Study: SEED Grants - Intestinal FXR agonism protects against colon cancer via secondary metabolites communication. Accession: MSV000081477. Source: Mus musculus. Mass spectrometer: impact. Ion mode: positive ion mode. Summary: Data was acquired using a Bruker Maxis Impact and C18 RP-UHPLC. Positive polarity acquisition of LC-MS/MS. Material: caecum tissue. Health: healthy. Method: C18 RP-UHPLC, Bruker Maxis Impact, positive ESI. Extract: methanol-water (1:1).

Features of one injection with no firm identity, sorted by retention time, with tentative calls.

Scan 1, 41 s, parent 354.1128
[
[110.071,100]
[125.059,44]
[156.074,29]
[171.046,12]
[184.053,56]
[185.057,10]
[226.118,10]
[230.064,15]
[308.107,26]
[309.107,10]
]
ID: Losses from the precursor: CH2O2 to 308.107. Small ions: 125.059 C7H9O2+, 110.071 C5H8N3+. Often a marker: 110.071 (histidine immonium); isomers are possible.

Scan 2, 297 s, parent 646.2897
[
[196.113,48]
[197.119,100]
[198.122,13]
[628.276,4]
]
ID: No annotation.

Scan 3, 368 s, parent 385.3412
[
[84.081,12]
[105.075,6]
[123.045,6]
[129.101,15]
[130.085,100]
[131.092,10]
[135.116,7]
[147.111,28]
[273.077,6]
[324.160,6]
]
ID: Tentatively Lys-C16:0, CCCCCCCCCCCCCCCC(=O)NC(CCCCN)C(=O)O or a related isomer (C22H44N2O3, [M+H]+). Likely class: Carboxylic acids and derivatives. A better scan would help confirm this. Estimated probability 0.59.
Peak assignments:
- 135.116 C10H15+
- 130.085 C6H12NO2+
- 129.101 C6H13N2O+
- 84.081 C5H10N+
Ranked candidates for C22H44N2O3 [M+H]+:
- 14% 2-amino-6-(hexadecanoylamino)hexanoic acid, CCCCCCCCCCCCCCCC(=O)NCCCCC(N)C(=O)O
- 13% Lys-C16:0, CCCCCCCCCCCCCCCC(=O)NC(CCCCN)C(=O)O
- 73% other

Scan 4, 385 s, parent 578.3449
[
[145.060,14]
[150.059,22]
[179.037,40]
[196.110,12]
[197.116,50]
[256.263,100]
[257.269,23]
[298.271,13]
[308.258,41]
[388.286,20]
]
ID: Small ions: 145.060 C5H9N2O3+.

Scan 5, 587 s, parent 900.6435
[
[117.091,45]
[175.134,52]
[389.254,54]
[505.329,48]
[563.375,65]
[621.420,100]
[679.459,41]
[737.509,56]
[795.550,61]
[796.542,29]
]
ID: Small ions: 117.091 C6H13O2+.
